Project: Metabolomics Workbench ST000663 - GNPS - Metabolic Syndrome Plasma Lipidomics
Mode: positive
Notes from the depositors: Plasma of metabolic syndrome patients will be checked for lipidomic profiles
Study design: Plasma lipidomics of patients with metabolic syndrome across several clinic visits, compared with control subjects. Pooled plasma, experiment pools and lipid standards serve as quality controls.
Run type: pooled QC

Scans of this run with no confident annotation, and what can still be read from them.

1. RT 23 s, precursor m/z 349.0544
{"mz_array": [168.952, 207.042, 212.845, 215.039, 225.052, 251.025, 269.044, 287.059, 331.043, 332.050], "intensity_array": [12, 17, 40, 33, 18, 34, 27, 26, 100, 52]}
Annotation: Best ion formula, uncertain: C16H13O9+.

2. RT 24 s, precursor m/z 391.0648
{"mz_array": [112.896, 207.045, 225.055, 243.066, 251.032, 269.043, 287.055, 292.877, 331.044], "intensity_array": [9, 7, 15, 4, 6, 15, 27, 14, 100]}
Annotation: Losses from the precursor: C2H4O2 to 331.044.

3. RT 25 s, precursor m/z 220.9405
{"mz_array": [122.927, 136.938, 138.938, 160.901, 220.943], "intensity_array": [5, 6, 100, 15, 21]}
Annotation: Reads as inorganic or metal-containing ion. Confidence 0.80.

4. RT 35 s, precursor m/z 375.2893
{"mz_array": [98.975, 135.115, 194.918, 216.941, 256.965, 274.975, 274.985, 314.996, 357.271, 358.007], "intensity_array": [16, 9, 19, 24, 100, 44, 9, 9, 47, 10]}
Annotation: Composition C24H39O3+; not identified further. A better scan would help confirm this. Much of the strong signal is not assigned to this ion.

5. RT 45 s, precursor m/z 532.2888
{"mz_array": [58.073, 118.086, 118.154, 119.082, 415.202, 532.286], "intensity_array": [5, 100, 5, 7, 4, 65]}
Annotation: Best ion formula, uncertain: C29H42NO8+. Confidence 0.62.
Fragment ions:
  118.086 C5H12NO2+
  532.286 C29H42NO8+ precursor

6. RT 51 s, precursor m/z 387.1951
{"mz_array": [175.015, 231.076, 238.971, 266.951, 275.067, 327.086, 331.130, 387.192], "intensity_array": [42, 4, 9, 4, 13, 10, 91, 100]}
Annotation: Best ion formula, uncertain: C19H32O6P+. Confidence 0.66.
Possible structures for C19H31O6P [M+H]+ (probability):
  CC(C)(C)c1ccc(OP2(=O)OCC(CO)(CO)CO2)c(C(C)(C)C)c1 (in silico) 18%
  other 82%
Fragment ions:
  175.015 C6H8O4P+
  231.076 C10H16O4P+ loss of C9H16O2
  275.067 C11H16O6P+ loss of C8H16
  331.130 C15H24O6P+ loss of C4H8
  387.192 C19H32O6P+ precursor

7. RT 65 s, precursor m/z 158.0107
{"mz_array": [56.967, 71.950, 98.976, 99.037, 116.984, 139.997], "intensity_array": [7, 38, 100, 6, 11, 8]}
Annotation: Reads as inorganic or metal-containing ion. Confidence 0.80.

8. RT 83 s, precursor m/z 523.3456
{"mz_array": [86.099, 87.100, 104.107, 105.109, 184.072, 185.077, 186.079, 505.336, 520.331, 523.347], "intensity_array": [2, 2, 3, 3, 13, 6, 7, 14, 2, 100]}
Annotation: Losses from the precursor: H2O to 505.336. Small ions: 104.107 C5H14NO+. Often a marker: 104.107 (choline); isomers are possible.

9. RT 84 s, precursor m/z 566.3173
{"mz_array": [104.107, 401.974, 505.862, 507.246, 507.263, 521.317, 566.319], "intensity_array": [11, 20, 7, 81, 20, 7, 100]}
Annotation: Likely the lipid LPC 20:4 (C28H50NO7P, [M+Na]+). This ion alone may not settle the call. Confidence 0.85.
Fragment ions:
  104.107 C5H14NO+
  507.246 C25H41NaO7P+ loss of C3H9N
  566.319 C28H50NNaO7P+ precursor

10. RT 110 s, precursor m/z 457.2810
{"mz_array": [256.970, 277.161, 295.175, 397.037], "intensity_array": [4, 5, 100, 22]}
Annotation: Ion C25H45O3S2+, likely [M+H]+ of C25H44O3S2; structure open. A better scan would help confirm this. Confidence 0.72.
Fragment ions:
  277.161 C17H25OS+ loss of C8H20O2S
  295.175 C14H31O2S2+ loss of C11H14O

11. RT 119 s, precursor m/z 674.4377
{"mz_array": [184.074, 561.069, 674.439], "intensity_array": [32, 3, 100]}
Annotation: Likely the lipid PS O-29:3 (C35H64NO9P, [M+H]+). Confidence 0.78.
Fragment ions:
  184.074 C5H15NO4P+
  674.439 C35H65NO9P+ precursor

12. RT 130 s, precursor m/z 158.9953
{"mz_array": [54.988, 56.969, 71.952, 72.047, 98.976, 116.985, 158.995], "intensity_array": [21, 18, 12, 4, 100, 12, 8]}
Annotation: Reads as inorganic or metal-containing ion. Confidence 0.80.

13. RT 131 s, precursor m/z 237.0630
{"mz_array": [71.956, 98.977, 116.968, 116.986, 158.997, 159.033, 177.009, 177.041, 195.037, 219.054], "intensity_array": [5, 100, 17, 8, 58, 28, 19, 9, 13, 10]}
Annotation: Formula candidates: C6H13N4O4S+ (53% of fragment height).

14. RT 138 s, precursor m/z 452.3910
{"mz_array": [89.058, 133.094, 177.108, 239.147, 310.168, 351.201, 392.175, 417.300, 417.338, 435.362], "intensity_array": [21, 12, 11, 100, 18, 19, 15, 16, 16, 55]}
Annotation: Composition C24H54NO6+; not identified further. A better scan would help confirm this.

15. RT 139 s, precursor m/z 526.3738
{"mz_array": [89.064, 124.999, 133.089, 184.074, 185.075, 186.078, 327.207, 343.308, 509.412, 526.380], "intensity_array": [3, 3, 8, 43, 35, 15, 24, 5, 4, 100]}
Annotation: Best ion formula, uncertain: C26H55NO7P+. What was isolated is the M+2 isotope of that ion.

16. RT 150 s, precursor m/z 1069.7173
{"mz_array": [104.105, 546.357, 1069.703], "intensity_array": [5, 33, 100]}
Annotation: Best ion formula, uncertain: C52H108N2NaO14P2+. This ion alone may not settle the call.

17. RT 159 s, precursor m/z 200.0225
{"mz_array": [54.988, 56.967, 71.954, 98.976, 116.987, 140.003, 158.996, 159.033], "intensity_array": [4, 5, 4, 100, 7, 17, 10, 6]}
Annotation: Likely calcium adduct ion: CaC6H10NO4+. Confidence 0.80.

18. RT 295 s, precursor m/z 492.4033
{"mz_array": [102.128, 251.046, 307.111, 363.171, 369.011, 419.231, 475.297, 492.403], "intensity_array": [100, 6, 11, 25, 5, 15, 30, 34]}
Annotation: Formula candidates: C30H54NO4+ (32% of fragment height). Small ions: 102.128 C6H16N+.

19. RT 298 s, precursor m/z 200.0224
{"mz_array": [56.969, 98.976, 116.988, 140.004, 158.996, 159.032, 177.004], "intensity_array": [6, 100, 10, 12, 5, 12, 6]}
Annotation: Likely calcium adduct ion: CaC6H10NO4+. Confidence 0.80.

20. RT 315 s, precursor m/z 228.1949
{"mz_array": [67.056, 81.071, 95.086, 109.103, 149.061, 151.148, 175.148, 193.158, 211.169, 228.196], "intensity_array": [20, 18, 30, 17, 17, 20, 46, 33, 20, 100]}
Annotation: Composition C13H26NO2+; not identified further. Class: Fatty Acyls. A better scan would help confirm this. Confidence 0.98.
Fragment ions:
  95.086 C7H11+ loss of C6H15NO2
  151.148 C11H19+ loss of C2H7NO2
  175.148 C13H19+ loss of 2 H2O + NH3
  193.158 C13H21O+ loss of H2O + NH3
  211.169 C13H23O2+ loss of NH3
  228.196 C13H26NO2+ precursor

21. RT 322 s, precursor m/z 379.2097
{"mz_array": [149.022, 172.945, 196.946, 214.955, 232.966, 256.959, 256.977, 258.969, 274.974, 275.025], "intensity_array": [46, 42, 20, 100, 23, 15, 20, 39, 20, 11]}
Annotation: Best ion formula, uncertain: C21H31O6+. This ion alone may not settle the call. Much of the strong signal is not assigned to this ion.

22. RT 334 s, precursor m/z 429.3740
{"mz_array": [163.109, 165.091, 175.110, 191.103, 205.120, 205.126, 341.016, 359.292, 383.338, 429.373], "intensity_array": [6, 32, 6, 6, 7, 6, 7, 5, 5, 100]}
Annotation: Composition C29H49O2+; not identified further. A better scan would help confirm this.

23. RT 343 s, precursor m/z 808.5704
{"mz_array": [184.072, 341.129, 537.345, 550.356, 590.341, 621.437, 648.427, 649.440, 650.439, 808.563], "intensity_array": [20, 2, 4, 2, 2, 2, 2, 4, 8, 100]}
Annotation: Best ion formula, uncertain: C42H83NO11P+. Confidence 0.59.
Possible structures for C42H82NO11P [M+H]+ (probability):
  CCCCCCCCCCCCCCCC(=O)OCC(COP(=O)([O-])OCC[N+](C)(C)C)OC(=O)CCCCCCCC1OOC(CCCCCCCC)O1 33%
  CCCCCCCCCCCCCCCC(=O)OCC(COP(=O)(O)OCCN(C)CC)OC(=O)CCCCCCCC1OOC(CCCCCCCC)O1 3%
  other 64%
Fragment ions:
  184.072 C5H15NO4P+
  341.129 C20H22O3P+
  650.439 C33H65NO9P+ loss of C9H18O2
  808.563 C42H83NO11P+ precursor

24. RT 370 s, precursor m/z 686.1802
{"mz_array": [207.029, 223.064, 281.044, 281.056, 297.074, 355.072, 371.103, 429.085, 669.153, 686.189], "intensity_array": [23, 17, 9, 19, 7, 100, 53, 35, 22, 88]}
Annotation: Reads as siloxane background ion. A better scan would help confirm this. Confidence 0.93.

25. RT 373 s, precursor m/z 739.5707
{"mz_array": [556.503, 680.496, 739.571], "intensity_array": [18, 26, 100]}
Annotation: Likely the lipid SM 35:1;O2 (C40H81N2O6P, [M+Na]+). Confidence 0.87.
Fragment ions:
  680.496 C37H72NNaO6P+ loss of C3H9N
  739.571 C40H81N2NaO6P+ precursor

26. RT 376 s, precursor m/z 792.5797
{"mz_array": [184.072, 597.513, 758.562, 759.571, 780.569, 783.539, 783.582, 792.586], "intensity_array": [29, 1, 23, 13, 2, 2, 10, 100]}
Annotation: Best ion formula, uncertain: C46H81NO7P+. What was isolated is the M+2 isotope of that ion.

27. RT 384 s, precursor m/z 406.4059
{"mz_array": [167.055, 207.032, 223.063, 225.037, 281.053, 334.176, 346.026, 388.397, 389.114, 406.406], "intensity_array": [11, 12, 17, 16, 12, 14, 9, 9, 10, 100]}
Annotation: Losses from the precursor: H2O to 388.397.

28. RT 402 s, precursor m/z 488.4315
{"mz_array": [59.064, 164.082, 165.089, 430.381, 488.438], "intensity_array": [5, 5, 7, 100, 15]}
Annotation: Unassigned.

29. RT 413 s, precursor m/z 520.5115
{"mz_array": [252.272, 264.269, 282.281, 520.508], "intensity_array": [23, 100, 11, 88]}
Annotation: Likely the lipid Cer 34:1;O2 (C34H67NO3, [M+H-H2O]+). Confidence 0.74.
Fragment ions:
  264.269 C18H34N+
  282.281 C18H36NO+
  520.508 C34H66NO2+ precursor

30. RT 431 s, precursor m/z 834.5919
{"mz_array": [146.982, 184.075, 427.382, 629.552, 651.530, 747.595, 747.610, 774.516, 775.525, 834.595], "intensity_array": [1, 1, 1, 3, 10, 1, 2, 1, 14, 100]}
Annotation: Best ion formula, uncertain: C46H86NNaO8P+. Class: Glycerophospholipids. Confidence 0.59.
Fragment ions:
  146.982 C2H5NaO4P+
  184.075 C12H10NO+
  747.595 C42H84O8P+ loss of C4H2NNa
  775.525 C43H77NaO8P+ loss of C3H9N
  834.595 C46H86NNaO8P+ precursor

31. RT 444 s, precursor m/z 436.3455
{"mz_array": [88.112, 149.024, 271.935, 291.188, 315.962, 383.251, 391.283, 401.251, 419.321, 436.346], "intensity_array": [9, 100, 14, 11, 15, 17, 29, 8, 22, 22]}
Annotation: Losses from the precursor: NH3 to 419.321. Small ions: 88.112 C5H14N+.

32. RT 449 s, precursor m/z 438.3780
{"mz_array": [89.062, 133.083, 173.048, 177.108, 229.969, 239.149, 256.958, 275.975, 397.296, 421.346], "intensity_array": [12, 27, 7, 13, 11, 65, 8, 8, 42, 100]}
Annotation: Best ion formula, uncertain: C23H52NO6+. The call may need more than this one scan.

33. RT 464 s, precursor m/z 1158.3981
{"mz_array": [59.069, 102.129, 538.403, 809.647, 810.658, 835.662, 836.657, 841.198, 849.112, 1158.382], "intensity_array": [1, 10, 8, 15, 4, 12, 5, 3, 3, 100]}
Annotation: Small ions: 102.129 C6H16N+.

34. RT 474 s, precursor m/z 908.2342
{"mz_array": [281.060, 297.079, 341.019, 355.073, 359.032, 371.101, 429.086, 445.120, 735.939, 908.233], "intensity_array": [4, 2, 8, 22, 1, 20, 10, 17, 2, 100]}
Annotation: Reads as siloxane background ion. Confidence 0.95.
